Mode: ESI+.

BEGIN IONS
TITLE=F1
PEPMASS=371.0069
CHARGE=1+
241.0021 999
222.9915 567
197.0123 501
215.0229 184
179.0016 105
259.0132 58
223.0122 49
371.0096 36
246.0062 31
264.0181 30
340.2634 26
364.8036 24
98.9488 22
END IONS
Likely metal adduct ion. It comes off at 95 s.

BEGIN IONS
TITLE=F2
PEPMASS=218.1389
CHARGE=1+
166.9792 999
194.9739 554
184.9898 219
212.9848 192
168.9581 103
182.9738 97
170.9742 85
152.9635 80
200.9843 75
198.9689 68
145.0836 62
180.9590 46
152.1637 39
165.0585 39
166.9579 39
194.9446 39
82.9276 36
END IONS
Ion C10H20NO4+, likely [M+NH4]+ of C10H16O4; structure open. Much of the strong signal is not assigned to this ion. It comes off at 94 s.

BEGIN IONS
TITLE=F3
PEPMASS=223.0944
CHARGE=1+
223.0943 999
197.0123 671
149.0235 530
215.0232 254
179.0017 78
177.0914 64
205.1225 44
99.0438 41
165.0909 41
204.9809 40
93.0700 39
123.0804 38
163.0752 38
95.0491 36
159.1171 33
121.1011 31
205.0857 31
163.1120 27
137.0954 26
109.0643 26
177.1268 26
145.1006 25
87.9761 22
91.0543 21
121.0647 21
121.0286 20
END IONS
Composition C10H16NaO4+; not identified further. This scan alone may not settle the call. Much of the strong signal is not assigned to this ion. It comes off at 92 s.

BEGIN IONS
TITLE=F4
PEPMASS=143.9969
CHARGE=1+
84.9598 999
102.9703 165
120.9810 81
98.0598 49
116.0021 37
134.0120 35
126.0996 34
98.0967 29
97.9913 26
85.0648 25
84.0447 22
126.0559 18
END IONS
Likely inorganic or metal-containing ion. It comes off at 68 s.

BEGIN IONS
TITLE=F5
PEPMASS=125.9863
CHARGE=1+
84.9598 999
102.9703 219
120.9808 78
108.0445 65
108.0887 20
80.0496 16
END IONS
Likely calcium adduct ion: CaC3H4NO2+. It comes off at 63 s.

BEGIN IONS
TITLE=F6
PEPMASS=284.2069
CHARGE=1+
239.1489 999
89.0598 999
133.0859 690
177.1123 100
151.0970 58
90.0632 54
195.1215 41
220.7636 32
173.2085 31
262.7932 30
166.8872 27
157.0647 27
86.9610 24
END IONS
Tentatively 3,6,9,12,15-Pentaoxaheptadecan-1-ol, CCOCCOCCOCCOCCOCCO (C12H26O6, [M+NH4]+). It comes off at 49 s.
Ranked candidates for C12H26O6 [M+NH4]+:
- 3,6,9,12,15-Pentaoxaheptadecan-1-ol, CCOCCOCCOCCOCCOCCO: 55%
- something else: 45%
Peak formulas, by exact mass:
- m/z 89.0598 C4H9O2+ (C8H21NO4 lost)
- m/z 133.0859 C6H13O3+ (C6H17NO3 lost)
- m/z 151.0970 C6H15O4+ (C6H15NO2 lost)
- m/z 239.1489 C10H23O6+ (C2H7N lost)

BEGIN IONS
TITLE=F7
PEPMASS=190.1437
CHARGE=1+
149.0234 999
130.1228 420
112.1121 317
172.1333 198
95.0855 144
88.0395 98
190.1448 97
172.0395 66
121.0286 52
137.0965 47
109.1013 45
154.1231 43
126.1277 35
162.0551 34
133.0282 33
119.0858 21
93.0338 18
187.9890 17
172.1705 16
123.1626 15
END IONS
Ion C9H20NO3+, likely [M+H]+ of C9H19NO3; structure open. It comes off at 98 s.
Ranked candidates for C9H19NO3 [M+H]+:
- CCCCCC(O)C(N)CC(=O)O (in silico): 14%
- something else: 86%
Peak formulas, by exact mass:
- m/z 88.0395 C3H6NO2+ (C6H14O lost)
- m/z 95.0855 C7H11+ (C2H9NO3 lost)
- m/z 109.1013 C8H13+ (CH7NO3 lost)
- m/z 112.1121 C7H14N+ (C2H6O3 lost)
- m/z 130.1228 C7H16NO+ (C2H4O2 lost)
- m/z 137.0965 C9H13O+ (2 H2O + NH3 lost)
- m/z 154.1231 C9H16NO+ (2 H2O lost)
- m/z 172.1333 C9H18NO2+ (H2O lost)
- m/z 190.1448 C9H20NO3+ (precursor)

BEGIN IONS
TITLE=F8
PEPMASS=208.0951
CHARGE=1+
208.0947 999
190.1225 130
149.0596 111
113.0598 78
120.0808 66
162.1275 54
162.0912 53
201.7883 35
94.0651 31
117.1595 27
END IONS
Best ion formula, uncertain: C9H15NNaO3+. This ion alone may not settle the call. It comes off at 60 s.

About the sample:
Source given for the study: Homo sapiens
Mass spectrometer: Q Exactive
Study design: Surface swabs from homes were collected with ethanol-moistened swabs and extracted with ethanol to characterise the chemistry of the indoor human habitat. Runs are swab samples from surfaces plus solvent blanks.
Extract: ethanol
Material: surface swab
Setting: house
Project: Homechem LCMS data
Tags: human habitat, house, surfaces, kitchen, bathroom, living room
